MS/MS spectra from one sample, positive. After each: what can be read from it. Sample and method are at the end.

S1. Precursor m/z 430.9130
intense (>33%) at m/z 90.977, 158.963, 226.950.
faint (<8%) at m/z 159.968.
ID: Reads as salt cluster ion (C6H6O12Na7+). tR 12.2 min.

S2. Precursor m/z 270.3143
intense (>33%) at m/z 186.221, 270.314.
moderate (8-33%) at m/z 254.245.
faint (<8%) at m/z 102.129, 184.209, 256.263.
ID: Composition C18H40N+; not identified further. Likely class: Organonitrogen compounds. This scan alone may not settle the call. tR 12.2 min.

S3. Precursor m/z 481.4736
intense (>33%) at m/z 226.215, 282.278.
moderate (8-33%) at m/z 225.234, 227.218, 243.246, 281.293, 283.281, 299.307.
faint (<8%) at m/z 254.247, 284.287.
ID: Candidate ion formulas, none certain: C30H61N2O2+ 0.37. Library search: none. tR 10.0 min.

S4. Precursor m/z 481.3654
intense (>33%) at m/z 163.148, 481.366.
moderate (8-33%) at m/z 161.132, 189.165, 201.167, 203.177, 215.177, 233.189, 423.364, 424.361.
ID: Likely formula C30H50O3 ([M+Na]+, ion C30H50NaO3+). tR 7.3 min.

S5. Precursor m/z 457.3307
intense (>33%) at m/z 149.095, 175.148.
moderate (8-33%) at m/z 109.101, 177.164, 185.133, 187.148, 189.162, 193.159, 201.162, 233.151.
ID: Likely formula C29H44O4 ([M+H]+, ion C29H45O4+). tR 6.3 min.
Candidates for C29H44O4 [M+H]+, with the chance of each: 30-Norhederagenin, C=C1CCC2(C(=O)O)CCC3(C)C(=CCC4C5(C)CCC(O)C(C)(CO)C5CCC43C)C2C1 0.11 | CC(C)=CCCC1=C2C(CC3(C)C2CC(O)C2C4(C)CCC(O)C(C)C4CCC23C)OC1=O 0.04 | not listed 0.85

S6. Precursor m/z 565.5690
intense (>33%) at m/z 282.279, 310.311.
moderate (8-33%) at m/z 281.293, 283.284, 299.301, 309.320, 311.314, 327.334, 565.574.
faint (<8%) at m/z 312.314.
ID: Best ion formula, uncertain: C36H73N2O2+. The call may need more than this one scan. tR 10.1 min.
Candidates for C36H72N2O2 [M+H]+, with the chance of each: N-[2-(hexadecanoylamino)ethyl]octadecanamide, CCCCCCCCCCCCCCCCCC(=O)NCCNC(=O)CCCCCCCCCCCCCCC 0.08 | CCCCCCCCCCCCCCCC(=O)NCCN(CC)C(=O)CCCCCCCCCCCCCCC (in silico) 0.04 | not listed 0.88

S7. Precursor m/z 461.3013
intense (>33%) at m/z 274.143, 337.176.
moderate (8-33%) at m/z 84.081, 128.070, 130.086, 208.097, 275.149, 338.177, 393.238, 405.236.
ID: Precursor loses C5H8 to 393.238. Likely formula C26H40N2O5 ([M+H]+, ion C26H41N2O5+). tR 5.0 min.

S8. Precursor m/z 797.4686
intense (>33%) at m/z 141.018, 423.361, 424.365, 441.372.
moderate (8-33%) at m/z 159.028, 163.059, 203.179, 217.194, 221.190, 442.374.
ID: Tentatively Soyasaponin III, CC1(C)CC(O)C2(C)CCC3(C)C(=CCC4C5(C)CCC(OC6OC(C(=O)O)C(O)C(O)C6OC6OC(CO)C(O)C(O)C6O)C(C)(CO)C5CCC43C)C2C1 or a related isomer (C42H68O14, [M+H]+). Likely class: Prenol lipids. tR 5.3 min.
Candidates for C42H68O14 [M+H]+, with the chance of each: Soyasaponin III, CC1(C)CC(O)C2(C)CCC3(C)C(=CCC4C5(C)CCC(OC6OC(C(=O)O)C(O)C(O)C6OC6OC(CO)C(O)C(O)C6O)C(C)(CO)C5CCC43C)C2C1 0.69 | CC1(C)CC2C3=CCC4C5(C)CCC(OC6OC(C(=O)O)C(O)C(O)C6OC6OC(CO)C(O)C(O)C6O)C(C)(CO)C5CCC4(C)C3(C)CCC2(C)CC1O 0.07 | not listed 0.24

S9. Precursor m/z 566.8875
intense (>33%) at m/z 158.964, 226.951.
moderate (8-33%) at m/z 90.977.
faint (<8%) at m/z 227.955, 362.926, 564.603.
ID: Likely inorganic or metal-containing ion. tR 12.2 min.

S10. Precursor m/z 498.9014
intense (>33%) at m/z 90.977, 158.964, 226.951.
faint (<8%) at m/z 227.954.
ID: Reads as salt cluster ion (C7H3O10F6Na6+). tR 12.2 min.

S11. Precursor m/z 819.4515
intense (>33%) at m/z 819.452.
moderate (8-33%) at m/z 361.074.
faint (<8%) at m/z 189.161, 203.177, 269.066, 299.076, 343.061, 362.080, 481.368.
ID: Tentatively Soyasaponin III, CC1(C)CC(O)C2(C)CCC3(C)C(=CCC4C5(C)CCC(OC6OC(C(=O)O)C(O)C(O)C6OC6OC(CO)C(O)C(O)C6O)C(C)(CO)C5CCC43C)C2C1 or a related isomer (C42H68O14, [M+Na]+). Likely class: Prenol lipids. tR 5.3 min.
Candidates for C42H68O14 [M+Na]+, with the chance of each: Soyasaponin III, CC1(C)CC(O)C2(C)CCC3(C)C(=CCC4C5(C)CCC(OC6OC(C(=O)O)C(O)C(O)C6OC6OC(CO)C(O)C(O)C6O)C(C)(CO)C5CCC43C)C2C1 0.58 | CC1(C)CC2C3=CCC4C5(C)CCC(OC6OC(C(=O)O)C(O)C(O)C6OC6OC(CO)C(O)C(O)C6O)C(C)(CO)C5CCC4(C)C3(C)CCC2(C)CC1O 0.06 | CC1(C)CCC2(CO)C(O)CC3(C)C(=CCC4C5(C)CCC(OC6OC(C(=O)O)C(O)C(O)C6OC6OC(CO)C(O)C(O)C6O)C(C)(C)C5CCC43C)C2C1 0.06 | not listed 0.30

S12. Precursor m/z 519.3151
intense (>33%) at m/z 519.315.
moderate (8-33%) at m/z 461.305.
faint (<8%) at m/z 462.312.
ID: Best ion formula, uncertain: C24H48NaO10+. This scan alone may not settle the call. tR 5.8 min.

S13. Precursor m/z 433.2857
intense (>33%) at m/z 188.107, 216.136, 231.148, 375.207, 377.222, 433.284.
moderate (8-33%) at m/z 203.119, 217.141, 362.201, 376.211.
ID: Precursor loses C4H8 to 377.222. Composition C28H37N2O2+; not identified further. This scan alone may not settle the call. tR 8.8 min.

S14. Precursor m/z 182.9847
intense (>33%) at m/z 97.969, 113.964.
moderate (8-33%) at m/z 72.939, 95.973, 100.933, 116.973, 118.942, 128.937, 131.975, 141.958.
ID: Likely inorganic or metal-containing ion. tR 12.4 min.

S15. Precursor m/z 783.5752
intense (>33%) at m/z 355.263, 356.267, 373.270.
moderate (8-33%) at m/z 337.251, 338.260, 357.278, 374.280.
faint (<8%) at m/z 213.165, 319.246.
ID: Tentatively CC(CCC(=O)O)C1CCC2C3C(O)CC4CC(OC(=O)CCC(C)C5CCC6C7C(O)CC8CC(O)CCC8(C)C7CC(O)C56C)CCC4(C)C3CCC12C or a related isomer (C48H78O8, [M+H]+). tR 6.0 min.
Candidates for C48H78O8 [M+H]+, with the chance of each: CC(CCC(=O)O)C1CCC2C3C(O)CC4CC(OC(=O)CCC(C)C5CCC6C7C(O)CC8CC(O)CCC8(C)C7CC(O)C56C)CCC4(C)C3CCC12C 0.42 | CC(CCC(=O)OC1CCC2(C)C(C1)CC(O)C1C2CC(O)C2(C)C(C(C)CCC(=O)O)CCC12)C1CCC2C3CCC4CC(O)CCC4(C)C3CC(O)C12C 0.12 | CC(CCC(=O)OC1CCC2(C)C(C1)CC(O)C1C2CC(O)C2(C)C(C(C)CCC(=O)O)CCC12)C1CCC2C3C(O)CC4CC(O)CCC4(C)C3CCC12C 0.07 | not listed 0.39

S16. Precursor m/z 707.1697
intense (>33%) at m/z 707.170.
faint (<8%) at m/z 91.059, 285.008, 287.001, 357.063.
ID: Likely siloxane background ion. This scan alone may not settle the call. tR 9.6 min.

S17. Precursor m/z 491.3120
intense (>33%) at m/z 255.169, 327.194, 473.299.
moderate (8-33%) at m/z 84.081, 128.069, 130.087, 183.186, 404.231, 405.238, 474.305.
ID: Precursor loses H2O to 473.299. Best ion formula, uncertain: C27H43N2O6+. This scan alone may not settle the call. tR 5.0 min.

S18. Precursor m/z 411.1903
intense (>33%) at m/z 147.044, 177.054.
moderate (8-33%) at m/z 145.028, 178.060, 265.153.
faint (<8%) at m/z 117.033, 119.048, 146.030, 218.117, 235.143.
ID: Likely COc1cc(C=CC(=O)NCCCCNC(=O)C=Cc2ccc(O)cc2)ccc1O (C23H26N2O5, [M+H]+). Likely class: Cinnamic acids and derivatives. tR 4.0 min.
Candidates for C23H26N2O5 [M+H]+, with the chance of each: COc1cc(C=CC(=O)NCCCCNC(=O)C=Cc2ccc(O)cc2)ccc1O 0.72 | Coumaroyl feruloylputrescine, COc1cc(C=CC(=O)N(CCCCN)C(=O)C=Cc2ccc(O)cc2)ccc1O 0.04 | not listed 0.24

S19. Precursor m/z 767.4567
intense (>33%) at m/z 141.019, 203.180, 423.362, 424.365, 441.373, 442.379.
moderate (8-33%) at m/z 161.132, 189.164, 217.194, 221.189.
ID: [M+H]+ of C41H66O13; probably Soyasaponin IV, CC1(C)CC(O)C2(C)CCC3(C)C(=CCC4C5(C)CCC(OC6OC(C(=O)O)C(O)C(O)C6OC6OCC(O)C(O)C6O)C(C)(CO)C5CCC43C)C2C1 or a near isomer. tR 5.4 min.
Candidates for C41H66O13 [M+H]+, with the chance of each: Soyasaponin IV, CC1(C)CC(O)C2(C)CCC3(C)C(=CCC4C5(C)CCC(OC6OC(C(=O)O)C(O)C(O)C6OC6OCC(O)C(O)C6O)C(C)(CO)C5CCC43C)C2C1 0.31 | CC1(C)CC(O)C2(C)CCC3(C)C(=CCC4C5(C)CCC(OC6OC(C(=O)O)C(O)C(O)C6OC6OC(CO)C(O)C6O)C(C)(CO)C5CCC43C)C2C1 0.05 | not listed 0.64

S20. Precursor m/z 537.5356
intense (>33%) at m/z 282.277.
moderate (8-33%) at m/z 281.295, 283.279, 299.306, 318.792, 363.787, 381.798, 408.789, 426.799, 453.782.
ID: Composition C34H69N2O2+; not identified further. tR 10.7 min.

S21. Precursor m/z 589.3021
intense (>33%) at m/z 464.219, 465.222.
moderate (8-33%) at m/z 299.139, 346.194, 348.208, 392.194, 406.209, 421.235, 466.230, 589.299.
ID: Likely formula C33H40N4O6 ([M+H]+, ion C33H41N4O6+). Likely class: Tetrapyrroles and derivatives. tR 4.7 min.
Candidates for C33H40N4O6 [M+H]+, with the chance of each: CC=C1C(=CC2=NC(=Cc3[nH]c(CC4NC(=O)C(CC)=C4C)c(C)c3CCC(=O)O)C(CCC(=O)O)=C2C)NC(=O)C1C (in silico) 0.13 | not listed 0.87

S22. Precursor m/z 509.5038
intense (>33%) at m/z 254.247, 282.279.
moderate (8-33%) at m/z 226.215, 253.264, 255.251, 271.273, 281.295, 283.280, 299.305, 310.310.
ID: Tentatively N-[2-(tetradecanoylamino)ethyl]hexadecanamide, CCCCCCCCCCCCCCCC(=O)NCCNC(=O)CCCCCCCCCCCCC or a related isomer (C32H64N2O2, [M+H]+). Likely class: Fatty Acyls. tR 10.6 min.
Candidates for C32H64N2O2 [M+H]+, with the chance of each: N-[2-(tetradecanoylamino)ethyl]hexadecanamide, CCCCCCCCCCCCCCCC(=O)NCCNC(=O)CCCCCCCCCCCCC 0.50 | not listed 0.50

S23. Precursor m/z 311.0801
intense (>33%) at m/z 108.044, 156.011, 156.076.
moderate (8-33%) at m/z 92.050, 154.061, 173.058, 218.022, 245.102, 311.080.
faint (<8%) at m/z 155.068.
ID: Likely Sulfadimethoxine, COc1cc(NS(=O)(=O)c2ccc(N)cc2)nc(OC)n1 (C12H14N4O4S, [M+H]+). Likely class: Benzene and substituted derivatives. tR 3.9 min.
Candidates for C12H14N4O4S [M+H]+, with the chance of each: Sulfadimethoxine, COc1cc(NS(=O)(=O)c2ccc(N)cc2)nc(OC)n1 0.79 | sulphamoprine, COc1cc(OC)nc(NS(=O)(=O)c2ccc(N)cc2)n1 0.09 | Sulfadoxine, COc1ncnc(NS(=O)(=O)c2ccc(N)cc2)c1OC 0.05 | not listed 0.07

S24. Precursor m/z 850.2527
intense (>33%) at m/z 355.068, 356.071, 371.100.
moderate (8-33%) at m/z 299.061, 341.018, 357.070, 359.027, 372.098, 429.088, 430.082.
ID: Likely siloxane background ion. tR 10.5 min.

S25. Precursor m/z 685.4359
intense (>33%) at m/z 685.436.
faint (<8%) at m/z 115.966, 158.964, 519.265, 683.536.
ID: Composition C42H63NaO4P+; not identified further. Another ion of the same compound would help confirm this. tR 11.4 min.

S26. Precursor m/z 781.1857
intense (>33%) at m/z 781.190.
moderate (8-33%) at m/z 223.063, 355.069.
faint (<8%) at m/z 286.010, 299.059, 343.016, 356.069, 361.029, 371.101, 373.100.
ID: Likely siloxane background ion. This scan alone may not settle the call. tR 10.1 min.

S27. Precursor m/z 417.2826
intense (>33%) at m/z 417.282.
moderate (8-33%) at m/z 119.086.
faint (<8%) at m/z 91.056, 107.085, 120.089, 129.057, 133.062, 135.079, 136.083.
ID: Best ion formula, uncertain: C20H42NaO7+. Another ion of the same compound would help confirm this. tR 5.7 min.

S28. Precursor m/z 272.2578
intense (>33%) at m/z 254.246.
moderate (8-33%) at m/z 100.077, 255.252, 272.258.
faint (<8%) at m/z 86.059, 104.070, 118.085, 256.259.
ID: Precursor loses H2O to 254.246. Best ion formula, uncertain: C16H34NO2+. Another ion of the same compound would help confirm this. tR 5.3 min.

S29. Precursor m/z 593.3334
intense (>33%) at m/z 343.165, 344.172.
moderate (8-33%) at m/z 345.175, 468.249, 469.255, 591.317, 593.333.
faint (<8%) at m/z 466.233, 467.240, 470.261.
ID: Likely formula C33H44N4O6 ([M+H]+, ion C33H45N4O6+). Likely class: Tetrapyrroles and derivatives. tR 4.1 min.
Candidates for C33H44N4O6 [M+H]+, with the chance of each: CCC1=C(C)C(=O)NC1CC1=NC(=Cc2[nH]c(CC3NC(=O)C(CC)C3C)c(C)c2CCC(=O)O)C(CCC(=O)O)=C1C (in silico) 0.12 | CCC=C(C)C(Cc1[nH]c(C=C2N=C(CC3NC(=O)C(C)=C3CC)C(C)=C2CCC(=O)O)c(CCC(=O)O)c1C)NC=O 0.04 | not listed 0.84

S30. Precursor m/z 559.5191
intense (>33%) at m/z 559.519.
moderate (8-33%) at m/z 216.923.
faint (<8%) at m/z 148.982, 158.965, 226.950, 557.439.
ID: Likely inorganic or metal-containing ion. tR 11.9 min.

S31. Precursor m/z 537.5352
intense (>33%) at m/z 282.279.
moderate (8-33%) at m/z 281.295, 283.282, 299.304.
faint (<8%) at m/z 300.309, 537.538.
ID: Tentatively N-[2-(hexadecanoylamino)ethyl]hexadecanamide, CCCCCCCCCCCCCCCC(=O)NCCNC(=O)CCCCCCCCCCCCCCC or a related isomer (C34H68N2O2, [M+H]+). Likely class: Fatty Acyls. tR 11.4 min.
Candidates for C34H68N2O2 [M+H]+, with the chance of each: N-[2-(hexadecanoylamino)ethyl]hexadecanamide, CCCCCCCCCCCCCCCC(=O)NCCNC(=O)CCCCCCCCCCCCCCC 0.68 | not listed 0.32

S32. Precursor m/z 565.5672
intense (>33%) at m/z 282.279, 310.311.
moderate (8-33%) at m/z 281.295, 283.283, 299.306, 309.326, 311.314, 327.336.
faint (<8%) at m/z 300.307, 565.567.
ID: [M+H]+ of C36H72N2O2; probably N-[2-(hexadecanoylamino)ethyl]octadecanamide, CCCCCCCCCCCCCCCCCC(=O)NCCNC(=O)CCCCCCCCCCCCCCC or a near isomer. Likely class: Fatty Acyls. tR 9.6 min.
Candidates for C36H72N2O2 [M+H]+, with the chance of each: N-[2-(hexadecanoylamino)ethyl]octadecanamide, CCCCCCCCCCCCCCCCCC(=O)NCCNC(=O)CCCCCCCCCCCCCCC 0.73 | not listed 0.27

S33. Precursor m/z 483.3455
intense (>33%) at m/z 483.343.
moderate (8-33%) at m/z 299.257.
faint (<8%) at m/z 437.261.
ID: Best ion formula, uncertain: C29H48NaO4+. Another ion of the same compound would help confirm this. tR 5.9 min.

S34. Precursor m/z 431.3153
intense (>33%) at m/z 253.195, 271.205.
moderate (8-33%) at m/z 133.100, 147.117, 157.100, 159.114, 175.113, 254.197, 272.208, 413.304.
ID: Precursor loses H2O to 413.304. Best ion formula, uncertain: C27H43O4+. The call may need more than this one scan. tR 6.7 min.

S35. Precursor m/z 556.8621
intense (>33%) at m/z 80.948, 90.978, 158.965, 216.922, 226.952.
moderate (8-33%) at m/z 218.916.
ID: Likely inorganic or metal-containing ion. tR 12.0 min.

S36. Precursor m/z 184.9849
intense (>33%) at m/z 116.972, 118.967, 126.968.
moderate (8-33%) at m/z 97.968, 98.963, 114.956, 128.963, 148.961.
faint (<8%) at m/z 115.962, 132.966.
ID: Likely inorganic or metal-containing ion. tR 12.3 min.

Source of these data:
Organism or sample type: Mus musculus
Instrument: maXis
Time: post-injection day 1
Latitude and longitude as deposited: 34.15 N, 118.14 W
Treatment: DREADD stimulation
Material: fecal pellet
Extract: 50% methanol
Genotype: ChAT-Cre
Method: C18 UHPLC maXis positive
Study: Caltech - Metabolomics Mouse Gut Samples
